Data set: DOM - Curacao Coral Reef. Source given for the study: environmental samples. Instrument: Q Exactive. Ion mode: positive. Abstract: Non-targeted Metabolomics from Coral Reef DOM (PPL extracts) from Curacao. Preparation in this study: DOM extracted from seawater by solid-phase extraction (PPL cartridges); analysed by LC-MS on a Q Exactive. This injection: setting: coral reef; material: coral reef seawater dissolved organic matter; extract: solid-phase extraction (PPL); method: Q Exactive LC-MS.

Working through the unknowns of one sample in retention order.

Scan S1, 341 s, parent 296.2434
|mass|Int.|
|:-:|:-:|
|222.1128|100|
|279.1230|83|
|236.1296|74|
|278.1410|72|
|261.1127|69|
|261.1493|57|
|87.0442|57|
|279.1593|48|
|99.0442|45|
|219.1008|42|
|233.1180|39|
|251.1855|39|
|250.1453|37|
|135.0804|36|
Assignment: Best ion formula, uncertain: C14H34NO5+. This scan alone may not settle the call.

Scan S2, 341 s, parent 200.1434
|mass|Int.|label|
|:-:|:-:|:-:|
|200.1434|100|C14H18N+ (precursor)|
|147.1168|15|C11H15+ (C3H3N lost)|
|165.1274|11||
|81.0700|8|C6H9+|
|85.0649|8||
|183.1380|5||
|123.1168|4|C9H15+ (C5H3N lost)|
|185.1198|4|C13H15N+•|
|121.1011|3|C9H13+ (C5H5N lost)|
|119.0856|3|C9H11+ (C5H7N lost)|
|105.0699|3|C8H9+ (C6H9N lost)|
|99.0804|3||
|91.0542|2|C7H7+|
|97.0648|2||
Assignment: Likely formula C14H17N ([M+H]+, ion C14H18N+). (p = 0.77)

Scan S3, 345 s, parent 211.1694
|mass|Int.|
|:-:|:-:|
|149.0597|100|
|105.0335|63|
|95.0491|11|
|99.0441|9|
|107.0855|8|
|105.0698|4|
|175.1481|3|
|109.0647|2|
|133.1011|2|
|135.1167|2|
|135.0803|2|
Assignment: Composition C13H23O2+; not identified further. This scan alone may not settle the call. Much of the strong signal is not assigned to this ion.

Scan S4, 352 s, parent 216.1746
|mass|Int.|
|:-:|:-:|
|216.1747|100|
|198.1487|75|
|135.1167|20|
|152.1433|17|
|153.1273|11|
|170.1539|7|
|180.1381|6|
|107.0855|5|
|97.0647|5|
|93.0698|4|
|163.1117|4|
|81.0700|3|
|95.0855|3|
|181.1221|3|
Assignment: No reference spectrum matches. No formula scored well. Low-mass fragments fit 135.1167 C10H15+, 107.0855 C8H11+, 93.0698 C7H9+.

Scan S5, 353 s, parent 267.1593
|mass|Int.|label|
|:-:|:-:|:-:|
|249.1123|100||
|207.1015|84|C12H15O3+ (C3H8O lost)|
|165.0910|76|C10H13O2+|
|249.1482|67|C15H21O3+ (H2O lost)|
|203.1431|65|C14H19O+ (CH2O2 + H2O lost)|
|267.1579|58|C15H23O4+ (precursor)|
|221.1172|55|C13H17O3+ (C2H6O lost)|
|109.0648|55|C7H9O+|
|107.0855|55|C8H11+|
|231.1378|52|C15H19O2+ (2 H2O lost)|
|221.1530|51|C14H21O2+ (CH2O2 lost)|
|161.0960|47|C11H13O+|
|203.1064|46|C13H15O2+ (C2H8O2 lost)|
|189.0910|45|C12H13O2+ (C3H10O2 lost)|
Assignment: Composition C15H23O4+; not identified further. (p = 1.00)

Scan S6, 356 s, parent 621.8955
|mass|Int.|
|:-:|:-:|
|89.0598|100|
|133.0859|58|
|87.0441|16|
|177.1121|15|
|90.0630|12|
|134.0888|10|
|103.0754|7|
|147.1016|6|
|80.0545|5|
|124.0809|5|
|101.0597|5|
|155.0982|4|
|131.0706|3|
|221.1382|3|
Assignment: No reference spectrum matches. No formula scored well. Low-mass fragments fit 147.1016 C7H15O3+, 133.0859 C6H13O3+, 103.0754 C5H11O2+, 89.0598 C4H9O2+, 87.0441 C4H7O2+.

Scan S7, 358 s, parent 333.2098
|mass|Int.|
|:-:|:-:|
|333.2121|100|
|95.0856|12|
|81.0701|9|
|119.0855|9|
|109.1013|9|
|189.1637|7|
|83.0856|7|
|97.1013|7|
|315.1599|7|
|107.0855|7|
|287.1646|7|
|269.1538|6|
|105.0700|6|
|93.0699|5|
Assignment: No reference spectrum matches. Candidate ion formulas, none certain: C17H33O4S+ (68% of fragment height). Low-mass fragments fit 119.0855 C9H11+, 109.1013 C8H13+, 107.0855 C8H11+, 105.0700 C8H9+, 97.1013 C7H13+, 95.0856 C7H11+, 93.0699 C7H9+, 83.0856 C6H11+, 81.0701 C6H9+.

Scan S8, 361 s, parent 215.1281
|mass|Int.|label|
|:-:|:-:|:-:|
|215.1275|100|C11H19O4+ (precursor)|
|133.1012|97|C10H13+ (CH6O4 lost)|
|151.1118|58|C10H15O+ (CH2O2 + H2O lost)|
|109.1012|28|C8H13+|
|91.0543|21|C7H7+|
|161.0961|20|C11H13O+ (3 H2O lost)|
|107.0856|14|C8H11+|
|105.0699|13|C8H9+|
|81.0700|12|C6H9+|
|197.1168|12|C11H17O3+ (H2O lost)|
|179.1066|11|C11H15O2+ (2 H2O lost)|
|95.0856|11|C7H11+|
|137.0961|10|C9H13O+ (C2H6O3 lost)|
|119.0854|9|C9H11+ (C2H8O4 lost)|
Assignment: A weak lead: FA 11:2;O2, C11H18O4, [M+H]+. (p = 0.61)

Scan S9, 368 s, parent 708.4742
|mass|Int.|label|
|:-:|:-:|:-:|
|89.0598|100|C4H9O2+|
|133.0859|68|C6H13O3+|
|177.1124|17|C8H17O4+|
|87.0442|15|C4H7O2+|
|147.1017|14|C7H15O3+|
|103.0755|11|C5H11O2+|
|101.0595|9|C5H9O2+|
|117.0546|7|C5H9O3+|
|131.0702|5|C6H11O3+|
|191.1279|4|C9H19O4+|
|129.0914|3||
|455.1820|2||
|301.1425|2||
|221.1376|2||
Assignment: Likely formula C32H66O15 ([M+NH4]+, ion C32H70NO15+). (p = 0.84)

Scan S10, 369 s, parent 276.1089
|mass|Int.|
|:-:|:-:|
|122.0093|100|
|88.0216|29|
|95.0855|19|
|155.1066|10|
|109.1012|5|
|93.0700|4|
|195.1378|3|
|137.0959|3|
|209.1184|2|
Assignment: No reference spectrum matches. Candidate ion formulas, none certain: C12H22NO2S2+ (89% of fragment height). If right, neutral C12H21NO2S2, [M+H]+. If C12H22NO2S2+: main product ions: 155.1066 C9H15O2+, 122.0093 C3H8NS2+, 109.1012 C8H13+, 95.0855 C7H11+, 93.0700 C7H9+, 88.0216 C3H6NS+.

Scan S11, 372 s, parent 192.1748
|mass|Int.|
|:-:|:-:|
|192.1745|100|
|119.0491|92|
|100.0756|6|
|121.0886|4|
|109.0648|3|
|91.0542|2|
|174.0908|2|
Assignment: Best ion formula, uncertain: C13H22N+.

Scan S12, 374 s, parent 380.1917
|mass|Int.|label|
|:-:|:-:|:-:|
|87.0442|100|C4H7O2+|
|155.0703|89|C8H11O3+|
|173.0809|54|C8H13O4+|
|191.0914|32|C8H15O5+|
|259.1176|27|C12H19O6+|
|105.0547|25|C4H9O3+|
|277.1282|13|C12H21O7+|
|241.1062|6||
|363.1832|6||
|345.1720|5||
|327.1595|3||
|299.1642|3||
|317.1755|3||
|363.1437|2||
Assignment: Likely CC(O)CC(=O)OC(C)CC(=O)OC(C)CC(=O)OC(C)CC(=O)O (C16H26O9, [M+NH4]+). (p = 0.71).
Candidates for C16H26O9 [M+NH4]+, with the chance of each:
  0.71 CC(O)CC(=O)OC(C)CC(=O)OC(C)CC(=O)OC(C)CC(=O)O
  0.29 not listed

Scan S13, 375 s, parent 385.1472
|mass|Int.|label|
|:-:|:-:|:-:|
|385.1467|100|C16H26NaO9+ (precursor)|
|117.0910|83|C6H13O2+|
|118.0943|41||
|281.0996|33|C12H18NaO6+|
|213.0734|31|C8H14NaO5+|
|299.1097|28|C12H20NaO7+ (C4H6O2 lost)|
|175.1329|27|C9H19O3+|
|176.1364|25||
|368.2726|24||
|195.0629|24|C8H12NaO4+|
|89.0598|17|C4H9O2+|
|256.0716|13||
|133.0860|11|C6H13O3+|
|234.1782|8||
Assignment: Tentatively CC(O)CC(=O)OC(C)CC(=O)OC(C)CC(=O)OC(C)CC(=O)O or a related isomer (C16H26O9, [M+Na]+). (p = 0.51).
Candidates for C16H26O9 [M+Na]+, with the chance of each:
  0.40 CC(O)CC(=O)OC(C)CC(=O)OC(C)CC(=O)OC(C)CC(=O)O
  0.60 not listed

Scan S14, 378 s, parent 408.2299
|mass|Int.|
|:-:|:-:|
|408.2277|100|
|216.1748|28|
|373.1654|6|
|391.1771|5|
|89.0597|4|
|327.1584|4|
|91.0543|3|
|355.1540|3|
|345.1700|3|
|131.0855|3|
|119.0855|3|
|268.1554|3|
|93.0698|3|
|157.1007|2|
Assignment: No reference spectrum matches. Candidate ion formulas, none certain: C22H35NO4P+ (66% of fragment height). Low-mass fragments fit 131.0855 C10H11+, 119.0855 C9H11+, 93.0698 C7H9+, 91.0543 C7H7+, 89.0597 C4H9O2+.

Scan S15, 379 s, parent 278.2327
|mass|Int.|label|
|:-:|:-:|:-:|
|157.1223|100||
|233.1748|82|C12H25O4+ (C2H7N lost)|
|115.0754|60|C6H11O2+|
|99.0803|51|C6H11O+|
|81.0701|46|C6H9+|
|243.1588|42||
|260.1636|26||
|260.1306|24||
|151.0755|21||
|232.1373|20||
|117.0910|19|C6H13O2+|
|95.0855|19|C7H11+|
|97.0649|16|C6H9O+|
|260.2006|16||
Assignment: Likely formula C14H28O4 ([M+NH4]+, ion C14H32NO4+). This scan alone may not settle the call. (p = 0.70)

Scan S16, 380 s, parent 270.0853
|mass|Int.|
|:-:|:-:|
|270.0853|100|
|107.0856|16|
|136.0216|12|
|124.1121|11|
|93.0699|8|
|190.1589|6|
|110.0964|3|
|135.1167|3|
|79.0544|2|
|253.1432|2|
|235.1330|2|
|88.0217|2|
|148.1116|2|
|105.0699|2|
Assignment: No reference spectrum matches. No formula scored well. Low-mass fragments fit 107.0856 C8H11+, 105.0699 C8H9+, 93.0699 C7H9+, 79.0544 C6H7+.

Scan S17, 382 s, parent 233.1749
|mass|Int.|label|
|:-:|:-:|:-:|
|81.0701|100|C6H9+|
|187.1117|87||
|145.1010|85|C11H13+ (CH12O4 lost)|
|99.0804|69|C6H11O+|
|173.0959|67||
|173.1322|64||
|159.1171|62||
|215.1059|55||
|157.1221|55|C9H17O2+ (C3H8O2 lost)|
|115.0754|49|C6H11O2+|
|119.0855|44|C9H11+|
|187.1482|43||
|131.0858|42|C10H11+|
|215.0700|41||
Assignment: Composition C12H25O4+; not identified further. This scan alone may not settle the call. (p = 0.97)

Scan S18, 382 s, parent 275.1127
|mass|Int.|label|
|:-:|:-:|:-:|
|159.0653|100|C7H11O4+|
|129.0911|20|C7H13O2+|
|83.0856|16|C6H11+|
|117.0546|13|C5H9O3+|
|257.1266|13||
|111.0804|12|C7H11O+|
|258.1124|9||
|242.1043|7||
|101.0596|7|C5H9O2+|
|105.0700|7|C8H9+|
|257.1543|7||
|111.0440|6|C6H7O2+|
|147.1169|6||
|215.1426|6||
Assignment: Likely formula C12H18O7 ([M+H]+, ion C12H19O7+). (p = 0.72)

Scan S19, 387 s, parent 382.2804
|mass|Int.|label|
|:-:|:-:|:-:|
|115.0754|100|C6H11O2+|
|117.0910|37|C6H13O2+|
|127.0753|21|C7H11O2+|
|97.0648|18|C6H9O+|
|347.1491|17||
|365.1593|13||
|329.1386|11||
|175.1329|11|C9H19O3+|
|319.1545|9||
|382.2754|9||
|347.1866|8||
|301.1437|7||
|329.1755|6||
|365.1978|6||
Assignment: Likely formula C18H36O7 ([M+NH4]+, ion C18H40NO7+). This scan alone may not settle the call. (p = 0.89)

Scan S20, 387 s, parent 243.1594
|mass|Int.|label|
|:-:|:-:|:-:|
|162.1359|100||
|180.1464|62||
|161.1325|57|C12H17+ (CH6O4 lost)|
|190.1307|45||
|243.1585|43|C13H23O4+ (precursor)|
|208.1414|36||
|95.0855|34|C7H11+|
|179.1430|34|C12H19O+ (CH2O2 + H2O lost)|
|81.0701|30|C6H9+|
|172.1202|28||
|123.0804|26|C8H11O+|
|109.0648|24|C7H9O+|
|119.0856|24|C9H11+|
|147.1168|22|C11H15+ (C2H8O4 lost)|
Assignment: Composition C13H23O4+; not identified further. (p = 0.99)

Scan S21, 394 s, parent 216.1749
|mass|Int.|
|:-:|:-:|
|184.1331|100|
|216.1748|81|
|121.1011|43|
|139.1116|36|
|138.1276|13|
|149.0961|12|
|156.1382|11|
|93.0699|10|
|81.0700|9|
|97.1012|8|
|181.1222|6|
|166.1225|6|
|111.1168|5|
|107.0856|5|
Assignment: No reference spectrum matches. No formula scored well. Losses from the precursor: C6H6 to 138.1276. Low-mass fragments fit 138.1276 C9H16N+, 121.1011 C9H13+, 111.1168 C8H15+, 107.0856 C8H11+, 97.1012 C7H13+, 93.0699 C7H9+, 81.0700 C6H9+.

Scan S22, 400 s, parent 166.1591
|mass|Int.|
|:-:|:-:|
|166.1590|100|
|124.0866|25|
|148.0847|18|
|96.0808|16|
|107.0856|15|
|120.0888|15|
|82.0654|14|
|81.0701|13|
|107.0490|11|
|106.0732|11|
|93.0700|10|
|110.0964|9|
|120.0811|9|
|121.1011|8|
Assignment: Best ion formula, uncertain: C11H20N+. Possibly formed in the source.

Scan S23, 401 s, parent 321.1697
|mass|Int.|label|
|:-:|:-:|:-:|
|321.1686|100|C18H25O5+ (precursor)|
|303.1591|65|C18H23O4+ (H2O lost)|
|134.0963|53||
|257.1536|42|C17H21O2+ (CH2O2 + H2O lost)|
|161.0960|39|C11H13O+|
|275.1644|33|C17H23O3+ (CH2O2 lost)|
|143.0855|32|C11H11+|
|243.1380|27|C16H19O2+ (C2H6O3 lost)|
|285.1484|25|C18H21O3+ (2 H2O lost)|
|119.0856|23|C9H11+|
|173.1324|21|C13H17+|
|261.1486|19|C16H21O3+ (C2H4O2 lost)|
|133.1010|19|C10H13+|
|215.1426|19|C15H19O+|
Assignment: Likely formula C18H24O5 ([M+H]+, ion C18H25O5+). (p = 0.85)

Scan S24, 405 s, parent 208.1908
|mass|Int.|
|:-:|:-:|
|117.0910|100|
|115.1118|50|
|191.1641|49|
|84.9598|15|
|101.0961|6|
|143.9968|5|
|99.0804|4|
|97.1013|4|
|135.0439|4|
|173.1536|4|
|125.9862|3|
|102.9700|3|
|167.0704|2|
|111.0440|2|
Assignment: Likely formula C10H22O3 ([M+NH4]+, ion C10H26NO3+). Much of the strong signal is not assigned to this ion.

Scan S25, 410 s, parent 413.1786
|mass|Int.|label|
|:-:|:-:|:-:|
|413.1780|100|C18H30NaO9+ (precursor)|
|227.0891|31|C9H16NaO5+|
|267.1196|15|C12H20NaO5+|
|187.0965|11|C9H15O4+|
|111.0442|8|C6H7O2+|
|245.1385|6|C12H21O5+|
|169.0476|4|C6H10NaO4+|
|209.0785|4|C9H14NaO4+|
|101.0601|4|C5H9O2+|
|119.0854|3|C9H11+|
|123.0804|3|C8H11O+|
|355.1359|3|C15H24NaO8+ (C3H6O lost)|
|378.1624|3||
|129.0543|3|C6H9O3+|
Assignment: Likely formula C18H30O9 ([M+Na]+, ion C18H30NaO9+). (p = 0.88)

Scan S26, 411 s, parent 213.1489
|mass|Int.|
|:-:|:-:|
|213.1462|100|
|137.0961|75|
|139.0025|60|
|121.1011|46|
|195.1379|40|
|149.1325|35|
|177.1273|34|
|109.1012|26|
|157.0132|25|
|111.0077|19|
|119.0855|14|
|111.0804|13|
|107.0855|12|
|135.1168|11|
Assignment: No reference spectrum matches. No formula scored well. Losses from the precursor: H2O to 195.1379, 2 H2O to 177.1273, CH2O2 + H2O to 149.1325. Low-mass fragments fit 149.1325 C11H17+, 137.0961 C9H13O+, 135.1168 C10H15+, 121.1011 C9H13+, 111.0804 C7H11O+, 109.1012 C8H13+, 107.0855 C8H11+.

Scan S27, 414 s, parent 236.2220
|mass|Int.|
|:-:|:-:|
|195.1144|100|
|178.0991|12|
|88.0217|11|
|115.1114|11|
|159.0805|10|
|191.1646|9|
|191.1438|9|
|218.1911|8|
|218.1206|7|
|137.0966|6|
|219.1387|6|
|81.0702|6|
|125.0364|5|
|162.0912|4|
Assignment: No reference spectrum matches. No formula scored well.

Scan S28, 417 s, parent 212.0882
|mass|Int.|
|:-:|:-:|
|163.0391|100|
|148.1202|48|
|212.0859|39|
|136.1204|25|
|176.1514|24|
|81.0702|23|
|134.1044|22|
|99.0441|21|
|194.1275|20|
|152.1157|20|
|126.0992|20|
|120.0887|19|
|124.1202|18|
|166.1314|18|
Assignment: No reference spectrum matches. No formula scored well. Low-mass fragments fit 99.0441 C5H7O2+, 81.0702 C6H9+.

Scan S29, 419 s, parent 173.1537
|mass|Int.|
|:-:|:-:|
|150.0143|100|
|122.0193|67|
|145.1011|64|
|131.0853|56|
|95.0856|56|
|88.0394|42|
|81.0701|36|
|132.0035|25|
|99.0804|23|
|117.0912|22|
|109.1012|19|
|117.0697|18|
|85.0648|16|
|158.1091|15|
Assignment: Likely formula C10H20O2 ([M+H]+, ion C10H21O2+).
